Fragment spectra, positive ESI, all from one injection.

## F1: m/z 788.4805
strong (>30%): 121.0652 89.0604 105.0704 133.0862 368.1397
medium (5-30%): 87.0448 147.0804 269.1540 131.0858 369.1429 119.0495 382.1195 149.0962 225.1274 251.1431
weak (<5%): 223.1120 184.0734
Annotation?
By mass alone: 149.0962 C10H13O+, 147.0804 C10H11O+, 133.0862 C6H13O3+, 131.0858 C10H11+, 121.0652 C8H9O+, 105.0704 C8H9+, 89.0604 C4H9O2+. Formula: undetermined. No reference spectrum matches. Retention 39.1 min.

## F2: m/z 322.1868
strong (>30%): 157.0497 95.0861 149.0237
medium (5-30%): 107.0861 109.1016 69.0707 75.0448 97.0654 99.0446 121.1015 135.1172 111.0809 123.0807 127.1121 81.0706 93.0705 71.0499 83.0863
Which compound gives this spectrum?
By mass alone: 127.1121 C8H15O+, 121.1015 C9H13+, 111.0809 C7H11O+, 109.1016 C8H13+, 107.0861 C8H11+, 99.0446 C5H7O2+, 97.0654 C6H9O+, 95.0861 C7H11+, 93.0705 C7H9+. Formula: undetermined. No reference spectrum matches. Retention 39.0 min.

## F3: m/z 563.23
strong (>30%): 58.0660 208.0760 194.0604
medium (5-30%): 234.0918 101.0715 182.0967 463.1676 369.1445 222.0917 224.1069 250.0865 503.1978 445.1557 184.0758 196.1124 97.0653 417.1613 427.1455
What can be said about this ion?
By mass alone: 101.0715 C4H9N2O+, 97.0653 C6H9O+. Formula: undetermined. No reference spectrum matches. Retention 38.9 min.

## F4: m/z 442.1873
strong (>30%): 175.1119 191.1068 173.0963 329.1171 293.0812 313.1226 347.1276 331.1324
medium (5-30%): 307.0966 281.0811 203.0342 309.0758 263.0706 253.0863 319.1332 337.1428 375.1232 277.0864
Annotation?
Probably not a sample metabolite as such: calcium adduct ion, CaC18H35O8Na+. Retention 39.1 min.

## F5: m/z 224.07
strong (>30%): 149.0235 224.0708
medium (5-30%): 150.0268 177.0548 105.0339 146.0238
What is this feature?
Formula: undetermined. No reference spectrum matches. Retention 39.1 min.

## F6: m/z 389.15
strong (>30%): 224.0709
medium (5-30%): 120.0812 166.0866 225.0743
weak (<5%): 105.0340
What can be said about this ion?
By mass alone: 166.0866 C9H12NO2+, 120.0812 C8H10N+. Formula: undetermined. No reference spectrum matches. Retention 39.1 min.

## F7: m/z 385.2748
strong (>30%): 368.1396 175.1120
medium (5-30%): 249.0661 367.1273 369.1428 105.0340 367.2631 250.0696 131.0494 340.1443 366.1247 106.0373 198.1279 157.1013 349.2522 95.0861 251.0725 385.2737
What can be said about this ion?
By mass alone: 157.1013 C12H13+, 95.0861 C7H11+. Formula: undetermined. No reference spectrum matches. Retention 39.1 min.

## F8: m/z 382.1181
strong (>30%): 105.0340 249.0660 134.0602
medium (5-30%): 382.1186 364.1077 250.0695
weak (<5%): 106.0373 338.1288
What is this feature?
Formula: undetermined. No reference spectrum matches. Retention 39.1 min.

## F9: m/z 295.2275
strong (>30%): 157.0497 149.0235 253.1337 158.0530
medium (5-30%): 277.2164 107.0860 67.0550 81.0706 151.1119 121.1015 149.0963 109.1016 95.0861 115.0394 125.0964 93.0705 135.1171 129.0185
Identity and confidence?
By mass alone: 151.1119 C10H15O+, 149.0963 C10H13O+, 135.1171 C10H15+, 125.0964 C8H13O+, 121.1015 C9H13+, 115.0394 C5H7O3+, 109.1016 C8H13+, 107.0860 C8H11+, 95.0861 C7H11+, 93.0705 C7H9+. Formula: undetermined. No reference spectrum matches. Retention 39.0 min.

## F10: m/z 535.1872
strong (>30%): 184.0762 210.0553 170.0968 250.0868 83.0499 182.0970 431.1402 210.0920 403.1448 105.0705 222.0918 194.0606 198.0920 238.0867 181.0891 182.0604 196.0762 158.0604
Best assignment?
By mass alone: 170.0968 C12H12N+, 105.0705 C8H9+. Formula: undetermined. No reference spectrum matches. Retention 38.8 min.

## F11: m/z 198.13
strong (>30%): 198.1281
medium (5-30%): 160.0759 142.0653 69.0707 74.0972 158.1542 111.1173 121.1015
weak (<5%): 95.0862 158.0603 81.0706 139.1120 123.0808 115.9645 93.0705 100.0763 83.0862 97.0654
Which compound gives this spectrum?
By mass alone: 121.1015 C9H13+, 111.1173 C8H15+, 95.0862 C7H11+, 93.0705 C7H9+. Formula: undetermined. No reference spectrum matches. Retention 39.0 min.

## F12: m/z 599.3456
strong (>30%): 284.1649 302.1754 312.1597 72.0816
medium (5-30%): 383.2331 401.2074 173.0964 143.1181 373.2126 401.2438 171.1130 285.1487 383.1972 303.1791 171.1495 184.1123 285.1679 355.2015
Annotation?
By mass alone: 171.1495 C9H19N2O+, 171.1130 C8H15N2O2+, 143.1181 C7H15N2O+. Formula: undetermined. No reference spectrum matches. Retention 38.8 min.

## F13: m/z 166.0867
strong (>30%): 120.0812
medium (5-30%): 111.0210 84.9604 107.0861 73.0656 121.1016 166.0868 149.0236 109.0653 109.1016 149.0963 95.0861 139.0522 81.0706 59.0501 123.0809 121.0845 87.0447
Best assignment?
By mass alone: 123.0809 C8H11O+, 120.0812 C8H10N+, 109.0653 C7H9O+, 107.0861 C8H11+, 95.0861 C7H11+. Formula: undetermined. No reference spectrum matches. Retention 39.1 min.

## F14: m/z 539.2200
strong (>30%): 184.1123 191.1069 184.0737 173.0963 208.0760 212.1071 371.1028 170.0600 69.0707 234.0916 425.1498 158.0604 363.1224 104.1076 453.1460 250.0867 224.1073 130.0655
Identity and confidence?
By mass alone: 130.0655 C9H8N+, 104.1076 C5H14NO+. Formula: undetermined. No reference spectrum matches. Retention 38.8 min.

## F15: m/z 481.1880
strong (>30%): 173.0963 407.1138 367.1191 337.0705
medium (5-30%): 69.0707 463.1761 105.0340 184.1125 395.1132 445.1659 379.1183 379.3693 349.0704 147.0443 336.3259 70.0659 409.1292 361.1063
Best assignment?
Formula: undetermined. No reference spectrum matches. Retention 39.0 min.

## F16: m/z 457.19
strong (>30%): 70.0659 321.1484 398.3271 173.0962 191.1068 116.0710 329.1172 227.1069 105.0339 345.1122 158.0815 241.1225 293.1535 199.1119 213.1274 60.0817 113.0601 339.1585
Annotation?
By mass alone: 158.0815 C7H12NO3+, 116.0710 C5H10NO2+, 113.0601 C6H9O2+. Formula: undetermined. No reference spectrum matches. Retention 38.9 min.

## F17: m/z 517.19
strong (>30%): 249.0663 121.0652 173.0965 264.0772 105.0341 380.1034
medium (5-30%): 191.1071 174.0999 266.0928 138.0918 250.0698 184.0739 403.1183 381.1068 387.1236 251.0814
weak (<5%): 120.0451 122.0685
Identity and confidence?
By mass alone: 138.0918 C8H12NO+, 121.0652 C8H9O+. Formula: undetermined. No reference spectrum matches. Retention 38.9 min.

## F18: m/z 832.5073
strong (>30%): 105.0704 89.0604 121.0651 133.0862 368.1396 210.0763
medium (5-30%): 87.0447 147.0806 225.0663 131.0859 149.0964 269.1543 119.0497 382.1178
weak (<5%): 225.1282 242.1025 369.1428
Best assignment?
By mass alone: 149.0964 C10H13O+, 133.0862 C6H13O3+, 131.0859 C10H11+, 121.0651 C8H9O+, 105.0704 C8H9+, 89.0604 C4H9O2+, 87.0447 C4H7O2+. Formula: undetermined. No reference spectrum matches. Retention 39.0 min.

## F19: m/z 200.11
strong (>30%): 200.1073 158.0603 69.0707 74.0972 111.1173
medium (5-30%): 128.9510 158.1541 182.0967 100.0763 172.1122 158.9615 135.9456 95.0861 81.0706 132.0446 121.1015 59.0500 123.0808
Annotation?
By mass alone: 123.0808 C8H11O+, 121.1015 C9H13+, 111.1173 C8H15+, 100.0763 C5H10NO+, 95.0861 C7H11+. Formula: undetermined. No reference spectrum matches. Retention 39.1 min.

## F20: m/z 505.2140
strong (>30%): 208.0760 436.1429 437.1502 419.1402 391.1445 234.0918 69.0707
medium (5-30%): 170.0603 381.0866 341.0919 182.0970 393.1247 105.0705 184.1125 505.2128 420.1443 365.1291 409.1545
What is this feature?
By mass alone: 105.0705 C8H9+. Formula: undetermined. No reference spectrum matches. Retention 38.9 min.

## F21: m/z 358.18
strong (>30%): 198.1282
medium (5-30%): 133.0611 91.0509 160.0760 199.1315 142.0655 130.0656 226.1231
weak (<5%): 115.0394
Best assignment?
By mass alone: 142.0655 C10H8N+, 130.0656 C9H8N+. Formula: undetermined. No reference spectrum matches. Retention 39.1 min.

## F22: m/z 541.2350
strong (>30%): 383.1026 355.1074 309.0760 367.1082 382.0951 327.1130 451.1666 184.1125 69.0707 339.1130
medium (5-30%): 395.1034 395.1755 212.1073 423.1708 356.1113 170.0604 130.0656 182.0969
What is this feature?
By mass alone: 130.0656 C9H8N+. Formula: undetermined. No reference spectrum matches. Retention 38.7 min.

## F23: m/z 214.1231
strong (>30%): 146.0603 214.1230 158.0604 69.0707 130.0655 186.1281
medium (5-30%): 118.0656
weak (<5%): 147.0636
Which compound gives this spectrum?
By mass alone: 130.0655 C9H8N+, 118.0656 C8H8N+. Formula: undetermined. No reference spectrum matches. Retention 39.0 min.

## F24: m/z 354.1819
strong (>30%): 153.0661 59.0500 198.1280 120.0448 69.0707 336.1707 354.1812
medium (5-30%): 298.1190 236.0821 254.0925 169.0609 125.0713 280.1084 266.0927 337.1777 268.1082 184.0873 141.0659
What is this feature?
By mass alone: 169.0609 C7H9N2O3+, 153.0661 C7H9N2O2+, 141.0659 C6H9N2O2+, 125.0713 C6H9N2O+. Formula: undetermined. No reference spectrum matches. Retention 39.0 min.

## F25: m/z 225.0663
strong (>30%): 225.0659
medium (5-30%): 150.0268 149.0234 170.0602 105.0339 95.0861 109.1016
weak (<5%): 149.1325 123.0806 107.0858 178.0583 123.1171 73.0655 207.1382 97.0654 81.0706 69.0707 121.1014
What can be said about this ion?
By mass alone: 123.0806 C8H11O+, 121.1014 C9H13+, 109.1016 C8H13+, 107.0858 C8H11+, 97.0654 C6H9O+, 95.0861 C7H11+. Formula: undetermined. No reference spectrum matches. Retention 39.0 min.

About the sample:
Species: Aspergillus terreus
Mass spectrometer: Q Exactive
Dataset: FAC-MS A terreus
